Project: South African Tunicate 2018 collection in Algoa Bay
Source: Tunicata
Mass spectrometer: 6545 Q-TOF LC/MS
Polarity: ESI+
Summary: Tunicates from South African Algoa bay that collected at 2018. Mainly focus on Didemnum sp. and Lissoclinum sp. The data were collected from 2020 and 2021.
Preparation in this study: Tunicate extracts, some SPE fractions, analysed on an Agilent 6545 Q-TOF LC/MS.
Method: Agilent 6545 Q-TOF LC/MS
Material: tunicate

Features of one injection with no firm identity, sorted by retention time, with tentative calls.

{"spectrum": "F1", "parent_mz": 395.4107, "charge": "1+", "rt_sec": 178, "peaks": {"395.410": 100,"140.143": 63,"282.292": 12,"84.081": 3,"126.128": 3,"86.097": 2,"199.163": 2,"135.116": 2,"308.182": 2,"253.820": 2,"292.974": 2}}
Likely HALS: 61260-55-7, CC1(C)CC(NCCCCCCNC2CC(C)(C)NC(C)(C)C2)CC(C)(C)N1 (C24H50N4, [M+H]+). Confidence 0.73.
Fragment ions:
84.081 C5H10N+ tetrahydropyridinium (piperidine type)
126.128 C8H16N+
140.143 C9H18N+
282.292 C17H36N3+ (loss of C7H15N)
395.410 C24H51N4+ (precursor)
Ranked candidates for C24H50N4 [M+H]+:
0.73 HALS: 61260-55-7, CC1(C)CC(NCCCCCCNC2CC(C)(C)NC(C)(C)C2)CC(C)(C)N1
0.05 CC1NC(C)(C)CC(NCCCCCCNC2CC(C)(C)NC(C)C2C)C1C
0.22 not listed

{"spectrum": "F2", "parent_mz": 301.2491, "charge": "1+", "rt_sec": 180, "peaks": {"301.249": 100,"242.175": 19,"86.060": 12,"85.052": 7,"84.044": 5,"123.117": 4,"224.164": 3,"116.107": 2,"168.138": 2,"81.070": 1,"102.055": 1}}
Tentative composition C16H33N2O3+. Confidence 0.84.
Fragment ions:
81.070 C6H9+
84.044 C4H6NO+
86.060 C4H8NO+
102.055 C4H8NO2+ (loss of C12H25NO)
116.107 C6H14NO+ (loss of C10H19NO2)
123.117 C9H15+ (loss of C7H18N2O3)
168.138 C10H18NO+ (loss of C6H15NO2)
224.164 C13H22NO2+ (loss of C3H11NO)
242.175 C13H24NO3+ (loss of C3H9N)
301.249 C16H33N2O3+ (precursor)

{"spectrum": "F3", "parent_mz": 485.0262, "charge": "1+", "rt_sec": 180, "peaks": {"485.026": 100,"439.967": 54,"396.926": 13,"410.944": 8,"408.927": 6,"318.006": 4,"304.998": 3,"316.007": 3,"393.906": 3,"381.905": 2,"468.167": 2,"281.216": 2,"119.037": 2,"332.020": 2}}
Tentative composition C19H17BrF3N4OS+. Confidence 0.51.
Fragment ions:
316.007 C14H11BrN3O+ (loss of C5H6F3NS)
396.926 C15H5BrF3N2OS+ (loss of C4H12N2)
439.967 C17H10BrF3N3OS+ (loss of C2H7N)
485.026 C19H17BrF3N4OS+ (precursor)
Ranked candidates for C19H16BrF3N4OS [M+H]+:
0.16 CCNC(=O)CSc1nnc(-c2ccccc2Br)n1-c1cccc(C(F)(F)F)c1
0.84 not listed

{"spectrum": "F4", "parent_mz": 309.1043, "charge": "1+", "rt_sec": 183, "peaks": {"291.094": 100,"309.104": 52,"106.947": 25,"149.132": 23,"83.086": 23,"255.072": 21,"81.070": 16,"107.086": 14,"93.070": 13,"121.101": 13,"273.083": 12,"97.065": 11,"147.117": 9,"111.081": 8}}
Precursor loses H2O to 291.094, 2 H2O to 273.083, 3 H2O to 255.072. By mass alone: 107.086 C8H11+, 97.065 C6H9O+, 93.070 C7H9+, 83.086 C6H11+, 81.070 C6H9+.

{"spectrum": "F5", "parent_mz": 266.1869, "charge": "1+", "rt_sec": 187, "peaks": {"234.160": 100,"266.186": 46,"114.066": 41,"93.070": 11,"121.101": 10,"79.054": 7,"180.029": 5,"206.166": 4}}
Tentative formulas, best first: C14H24N3O2+ 0.78. If right, neutral C14H23N3O2, [M+H]+. If C14H24N3O2+: main product ions: 234.160 C13H20N3O+, 121.101 C9H13+, 114.066 C4H8N3O+, 93.070 C7H9+, 79.054 C6H7+. Precursor loses CH4O to 234.160.

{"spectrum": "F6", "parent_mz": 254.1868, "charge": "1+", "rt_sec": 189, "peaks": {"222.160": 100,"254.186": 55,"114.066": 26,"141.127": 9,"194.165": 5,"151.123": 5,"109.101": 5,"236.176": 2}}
Ion C13H24N3O2+, likely [M+H]+ of C13H23N3O2; structure open. Confidence 0.77.
Fragment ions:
109.101 C8H13+ (loss of C5H11N3O2)
114.066 C4H8N3O+ (loss of C9H16O)
141.127 C9H17O+ (loss of C4H7N3O)
151.123 C9H15N2+ (loss of C4H9NO2)
194.165 C11H20N3+ (loss of C2H4O2)
222.160 C12H20N3O+ (loss of CH4O)
254.186 C13H24N3O2+ (precursor)

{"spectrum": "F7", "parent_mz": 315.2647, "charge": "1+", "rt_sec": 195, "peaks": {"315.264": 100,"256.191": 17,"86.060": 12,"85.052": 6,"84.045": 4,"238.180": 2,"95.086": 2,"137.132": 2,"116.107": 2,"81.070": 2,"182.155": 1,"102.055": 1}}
Tentative formulas, best first: C17H35N2O3+ 0.80. If right, neutral C17H34N2O3, [M+H]+. If C17H35N2O3+: peaks explained: 256.191 C14H26NO3+, 238.180 C14H24NO2+, 182.155 C11H20NO+, 137.132 C10H17+, 116.107 C6H14NO+, 102.055 C4H8NO2+, 95.086 C7H11+, 86.060 C4H8NO+, 84.045 C4H6NO+, 81.070 C6H9+. Precursor loses C3H9N to 256.191.

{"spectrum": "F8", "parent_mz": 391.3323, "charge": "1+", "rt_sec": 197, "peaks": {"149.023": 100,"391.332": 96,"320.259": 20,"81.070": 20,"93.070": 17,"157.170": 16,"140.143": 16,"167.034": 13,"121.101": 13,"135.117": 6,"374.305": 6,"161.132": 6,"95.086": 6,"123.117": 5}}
By mass alone: 161.132 C12H17+, 157.170 C9H21N2+, 140.143 C9H18N+, 135.117 C10H15+, 123.117 C9H15+, 121.101 C9H13+, 95.086 C7H11+, 93.070 C7H9+, 81.070 C6H9+.

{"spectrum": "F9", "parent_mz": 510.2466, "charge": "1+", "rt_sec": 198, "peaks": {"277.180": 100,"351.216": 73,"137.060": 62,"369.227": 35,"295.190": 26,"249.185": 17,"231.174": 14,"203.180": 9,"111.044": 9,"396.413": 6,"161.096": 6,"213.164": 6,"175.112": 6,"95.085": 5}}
Tentative formulas, best first: C22H41NO10P+ 0.54; C29H36NO7+ 0.30; C27H37NNaO7+ 0.10. If C22H41NO10P+: fragment formulas: 369.227 C20H33O6+, 351.216 C20H31O5+, 295.190 C17H27O4+, 277.180 C17H25O3+, 249.185 C16H25O2+, 231.174 C16H23O+, 213.164 C16H21+, 203.180 C15H23+, 175.112 C12H15O+, 161.096 C11H13O+, 137.060 C8H9O2+, 111.044 C6H7O2+, 95.085 C7H11+. Precursor loses C2H8NO4P to 369.227.

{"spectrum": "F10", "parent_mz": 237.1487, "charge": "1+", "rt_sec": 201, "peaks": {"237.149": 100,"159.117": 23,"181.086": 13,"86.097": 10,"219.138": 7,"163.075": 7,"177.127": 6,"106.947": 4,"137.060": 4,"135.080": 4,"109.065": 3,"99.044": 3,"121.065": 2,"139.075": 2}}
Precursor loses H2O to 219.138, C4H8 to 181.086, C2H4O2 to 177.127. By mass alone: 159.117 C12H15+, 86.097 C5H12N+.

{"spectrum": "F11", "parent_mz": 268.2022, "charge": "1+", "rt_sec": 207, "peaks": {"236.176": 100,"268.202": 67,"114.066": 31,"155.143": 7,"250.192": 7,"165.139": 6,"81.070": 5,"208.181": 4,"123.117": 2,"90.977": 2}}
Ion C14H26N3O2+, likely [M+H]+ of C14H25N3O2; structure open. Confidence 0.80.
Fragment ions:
81.070 C6H9+ (loss of C8H17N3O2)
114.066 C4H8N3O+ (loss of C10H18O)
155.143 C10H19O+ (loss of C4H7N3O)
165.139 C10H17N2+ (loss of C4H9NO2)
208.181 C12H22N3+ (loss of C2H4O2)
236.176 C13H22N3O+ (loss of CH4O)
250.192 C14H24N3O+ (loss of H2O)
268.202 C14H26N3O2+ (precursor)

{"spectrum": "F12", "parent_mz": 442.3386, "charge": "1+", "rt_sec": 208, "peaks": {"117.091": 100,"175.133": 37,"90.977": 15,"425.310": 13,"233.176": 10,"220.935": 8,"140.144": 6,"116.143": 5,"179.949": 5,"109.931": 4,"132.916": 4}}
Likely PPG (7), CC(O)COC(C)COC(C)COC(C)COC(C)COC(C)COC(C)CO (C21H44O8, [M+NH4]+). Likely class: Organooxygen compounds. Confidence 0.73.
Fragment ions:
117.091 C6H13O2+
175.133 C9H19O3+
233.176 C12H25O4+
425.310 C21H45O8+ (loss of NH3)
Ranked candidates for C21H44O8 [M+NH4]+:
0.73 PPG (7), CC(O)COC(C)COC(C)COC(C)COC(C)COC(C)COC(C)CO
0.04 CC(O)COCC(C)OCC(C)OCC(C)OCC(C)OCC(C)OCC(C)O
0.23 not listed

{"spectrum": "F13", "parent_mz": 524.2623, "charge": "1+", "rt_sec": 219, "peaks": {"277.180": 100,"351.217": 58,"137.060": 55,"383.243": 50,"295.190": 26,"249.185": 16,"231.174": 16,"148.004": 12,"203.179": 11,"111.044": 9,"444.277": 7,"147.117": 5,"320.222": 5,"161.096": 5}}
Ion C23H43NO10P+, likely [M+H]+ of C23H42NO10P; structure open. This ion alone may not settle the call. Confidence 0.77.
Fragment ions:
111.044 C6H7O2+
137.060 C8H9O2+
147.117 C11H15+
161.096 C11H13O+
203.179 C15H23+
231.174 C16H23O+
249.185 C16H25O2+
277.180 C17H25O3+
295.190 C17H27O4+
320.222 C19H30NO3+
351.217 C20H31O5+ (loss of C3H12NO5P)
383.243 C21H35O6+ (loss of C2H8NO4P)

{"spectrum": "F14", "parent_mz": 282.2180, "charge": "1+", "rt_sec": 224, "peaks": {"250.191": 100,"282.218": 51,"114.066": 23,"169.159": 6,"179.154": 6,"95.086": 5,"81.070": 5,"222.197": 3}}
Ion C15H28N3O2+, likely [M+H]+ of C15H27N3O2; structure open. Likely class: Carboxylic acids and derivatives. Confidence 0.80.
Fragment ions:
81.070 C6H9+
95.086 C7H11+ (loss of C8H17N3O2)
114.066 C4H8N3O+ (loss of C11H20O)
169.159 C11H21O+ (loss of C4H7N3O)
179.154 C11H19N2+ (loss of C4H9NO2)
250.191 C14H24N3O+ (loss of CH4O)
282.218 C15H28N3O2+ (precursor)

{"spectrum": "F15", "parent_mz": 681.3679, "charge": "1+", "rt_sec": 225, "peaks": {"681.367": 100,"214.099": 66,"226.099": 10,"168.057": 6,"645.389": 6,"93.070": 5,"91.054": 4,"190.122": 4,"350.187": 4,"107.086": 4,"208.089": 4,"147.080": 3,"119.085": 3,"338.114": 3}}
By mass alone: 107.086 C8H11+, 93.070 C7H9+, 91.054 C7H7+.

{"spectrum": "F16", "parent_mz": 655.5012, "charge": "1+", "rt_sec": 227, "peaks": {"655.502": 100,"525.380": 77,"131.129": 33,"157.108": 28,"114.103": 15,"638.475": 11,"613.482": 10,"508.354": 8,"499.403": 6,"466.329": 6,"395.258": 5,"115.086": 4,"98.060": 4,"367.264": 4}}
Precursor loses NH3 to 638.475. By mass alone: 131.129 C5H15N4+, 115.086 C5H11N2O+.

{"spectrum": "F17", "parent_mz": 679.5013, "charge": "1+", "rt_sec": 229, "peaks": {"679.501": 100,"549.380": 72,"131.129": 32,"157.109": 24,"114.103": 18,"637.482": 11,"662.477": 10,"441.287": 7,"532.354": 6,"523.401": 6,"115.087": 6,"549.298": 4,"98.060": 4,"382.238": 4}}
Tentative formulas, best first: C37H67N4O7+ 0.47. Precursor loses NH3 to 662.477. By mass alone: 131.129 C5H15N4+, 115.087 C5H11N2O+.

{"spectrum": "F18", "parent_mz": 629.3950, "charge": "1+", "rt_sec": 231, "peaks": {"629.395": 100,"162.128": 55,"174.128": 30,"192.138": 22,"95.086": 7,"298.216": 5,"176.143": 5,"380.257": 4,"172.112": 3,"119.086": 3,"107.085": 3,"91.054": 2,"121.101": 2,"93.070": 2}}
By mass alone: 174.128 C12H16N+, 172.112 C12H14N+, 162.128 C11H16N+, 119.086 C9H11+, 107.085 C8H11+, 95.086 C7H11+.

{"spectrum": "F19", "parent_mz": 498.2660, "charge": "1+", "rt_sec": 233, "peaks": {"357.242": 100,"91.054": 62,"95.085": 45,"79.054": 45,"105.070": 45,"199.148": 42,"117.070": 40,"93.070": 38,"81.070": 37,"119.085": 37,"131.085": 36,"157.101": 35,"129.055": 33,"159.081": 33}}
Tentatively the lipid LPE 20:6 (C25H40NO7P, [M+H]+). Confidence 0.58.
Fragment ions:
79.054 C6H7+
81.070 C6H9+
91.054 C7H7+
93.070 C7H9+
95.085 C7H11+
105.070 C8H9+
117.070 C9H9+
119.085 C9H11+
129.055 C6H9O3+
131.085 C10H11+
157.101 C12H13+
159.081 C11H11O+
199.148 C15H19+
357.242 C23H33O3+ (loss of C2H8NO4P)

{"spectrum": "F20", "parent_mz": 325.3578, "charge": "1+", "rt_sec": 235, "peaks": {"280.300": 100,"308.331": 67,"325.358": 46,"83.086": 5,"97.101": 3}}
Tentatively N-Oleyl-1,3-propanediamine, CCCCCCCCC=CCCCCCCCCNCCCN or a related isomer (C21H44N2, [M+H]+). Likely class: Organonitrogen compounds. Confidence 0.62.
Fragment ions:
83.086 C6H11+
280.300 C19H38N+ (loss of C2H7N)
308.331 C21H42N+ (loss of NH3)
325.358 C21H45N2+ (precursor)
Ranked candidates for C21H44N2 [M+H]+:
0.62 N-Oleyl-1,3-propanediamine, CCCCCCCCC=CCCCCCCCCNCCCN
0.38 not listed

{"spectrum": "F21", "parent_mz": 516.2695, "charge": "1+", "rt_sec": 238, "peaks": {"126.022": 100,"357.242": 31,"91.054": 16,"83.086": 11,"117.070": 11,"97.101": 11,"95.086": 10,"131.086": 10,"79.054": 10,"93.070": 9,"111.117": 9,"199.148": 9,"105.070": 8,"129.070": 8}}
By mass alone: 131.086 C10H11+, 129.070 C10H9+, 117.070 C9H9+, 111.117 C8H15+, 105.070 C8H9+, 97.101 C7H13+, 95.086 C7H11+, 93.070 C7H9+, 91.054 C7H7+, 83.086 C6H11+, 79.054 C6H7+.

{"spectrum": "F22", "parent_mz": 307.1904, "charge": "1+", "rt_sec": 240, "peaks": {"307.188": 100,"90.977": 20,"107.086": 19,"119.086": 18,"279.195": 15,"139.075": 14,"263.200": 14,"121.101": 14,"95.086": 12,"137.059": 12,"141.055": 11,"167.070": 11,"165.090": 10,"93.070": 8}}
The ion is C18H27O4+. Confidence 0.96.
Fragment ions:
93.070 C7H9+
95.086 C7H11+
107.086 C8H11+
119.086 C9H11+ (loss of C9H16O4)
121.101 C9H13+ (loss of C9H14O4)
137.059 C8H9O2+ (loss of C10H18O2)
139.075 C8H11O2+ (loss of C10H16O2)
141.055 C7H9O3+ (loss of C11H18O)
165.090 C10H13O2+ (loss of C8H14O2)
167.070 C9H11O3+ (loss of C9H16O)
263.200 C17H27O2+ (loss of CO2)
279.195 C17H27O3+ (loss of CO)
307.188 C18H27O4+ (precursor)

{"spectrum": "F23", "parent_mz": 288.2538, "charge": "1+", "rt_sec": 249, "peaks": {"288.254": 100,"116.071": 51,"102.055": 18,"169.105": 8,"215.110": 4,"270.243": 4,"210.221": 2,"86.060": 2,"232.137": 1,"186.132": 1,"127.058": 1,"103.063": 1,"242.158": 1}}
Tentatively 2-(dodecylamino)-3-hydroxybutanoic acid, CCCCCCCCCCCCNC(C(=O)O)C(C)O or a related isomer (C16H33NO3, [M+H]+). Confidence 0.58.
Fragment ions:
102.055 C4H8NO2+ (loss of C12H26O)
116.071 C5H10NO2+ (loss of C11H24O)
270.243 C16H32NO2+ (loss of H2O)
288.254 C16H34NO3+ (precursor)
Ranked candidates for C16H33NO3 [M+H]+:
0.58 2-(dodecylamino)-3-hydroxybutanoic acid, CCCCCCCCCCCCNC(C(=O)O)C(C)O
0.42 not listed

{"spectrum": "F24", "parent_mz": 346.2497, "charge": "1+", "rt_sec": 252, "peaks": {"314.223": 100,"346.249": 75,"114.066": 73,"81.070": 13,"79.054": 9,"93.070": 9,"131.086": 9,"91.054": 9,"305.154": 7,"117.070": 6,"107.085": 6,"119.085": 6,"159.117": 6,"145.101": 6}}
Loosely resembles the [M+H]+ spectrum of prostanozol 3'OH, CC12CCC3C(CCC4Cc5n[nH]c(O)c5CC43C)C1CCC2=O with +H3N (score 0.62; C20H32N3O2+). Tentative formulas, best first: C20H32N3O2+ 0.34. Precursor loses CH4O to 314.223. By mass alone: 159.117 C12H15+, 145.101 C11H13+, 131.086 C10H11+, 119.085 C9H11+, 117.070 C9H9+, 107.085 C8H11+, 93.070 C7H9+, 91.054 C7H7+, 81.070 C6H9+, 79.054 C6H7+.

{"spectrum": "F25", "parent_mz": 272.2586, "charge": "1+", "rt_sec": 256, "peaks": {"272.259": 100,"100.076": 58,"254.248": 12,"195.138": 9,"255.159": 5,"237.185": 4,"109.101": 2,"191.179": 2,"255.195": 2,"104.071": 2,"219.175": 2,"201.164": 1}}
Ion C16H34NO2+, likely [M+H]+ of C16H33NO2; structure open. Confidence 0.86.
Fragment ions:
100.076 C5H10NO+ (loss of C11H24O)
254.248 C16H32NO+ (loss of H2O)
272.259 C16H34NO2+ (precursor)

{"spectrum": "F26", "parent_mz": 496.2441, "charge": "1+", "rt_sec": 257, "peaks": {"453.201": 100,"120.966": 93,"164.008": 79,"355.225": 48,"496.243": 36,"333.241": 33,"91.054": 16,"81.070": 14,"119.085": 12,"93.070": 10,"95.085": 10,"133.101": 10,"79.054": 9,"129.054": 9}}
Tentatively the lipid LPE 18:4 (C23H40NO7P, [M+Na]+). Confidence 0.57.
Fragment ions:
79.054 C6H7+
81.070 C6H9+
91.054 C7H7+
93.070 C7H9+
95.085 C7H11+
119.085 C9H11+
129.054 C6H9O3+
133.101 C10H13+
164.008 C2H8NNaO4P+
453.201 C21H35NaO7P+ (loss of C2H5N)
496.243 C23H40NNaO7P+ (precursor)

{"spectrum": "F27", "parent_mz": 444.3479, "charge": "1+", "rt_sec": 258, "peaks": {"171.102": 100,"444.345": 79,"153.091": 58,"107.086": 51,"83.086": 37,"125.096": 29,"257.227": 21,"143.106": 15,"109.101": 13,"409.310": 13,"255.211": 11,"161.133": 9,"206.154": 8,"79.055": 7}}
Tentative composition C28H46NO3+. Confidence 0.78.
Fragment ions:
79.055 C6H7+
83.086 C6H11+
107.086 C8H11+
109.101 C8H13+
125.096 C8H13O+
143.106 C8H15O2+
153.091 C9H13O2+
161.133 C12H17+
171.102 C9H15O3+
206.154 C13H20NO+
255.211 C19H27+ (loss of C9H19NO3)
257.227 C19H29+ (loss of C9H17NO3)
409.310 C28H41O2+ (loss of H2O + NH3)
444.345 C28H46NO3+ (precursor)

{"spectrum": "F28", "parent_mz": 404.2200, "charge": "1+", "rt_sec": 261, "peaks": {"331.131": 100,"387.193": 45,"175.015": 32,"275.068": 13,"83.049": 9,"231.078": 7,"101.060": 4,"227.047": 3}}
Likely metal adduct ion. Confidence 0.57.

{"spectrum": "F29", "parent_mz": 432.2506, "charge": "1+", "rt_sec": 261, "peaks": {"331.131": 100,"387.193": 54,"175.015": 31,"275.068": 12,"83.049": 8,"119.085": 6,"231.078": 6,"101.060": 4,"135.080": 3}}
Tentative formulas, best first: C21H39NO6P+ 0.33. Precursor loses C2H7N to 387.193. By mass alone: 119.085 C9H11+.
